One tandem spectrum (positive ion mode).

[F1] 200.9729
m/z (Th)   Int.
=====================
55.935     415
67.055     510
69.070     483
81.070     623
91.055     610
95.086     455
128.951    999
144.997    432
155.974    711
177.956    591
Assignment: Unknown. RT = 19 s

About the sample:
MS platform: Q Exactive Plus
Method: C8 reverse phase, positive mode ddMS2, Q Exactive Plus
Run type: blank
Dataset: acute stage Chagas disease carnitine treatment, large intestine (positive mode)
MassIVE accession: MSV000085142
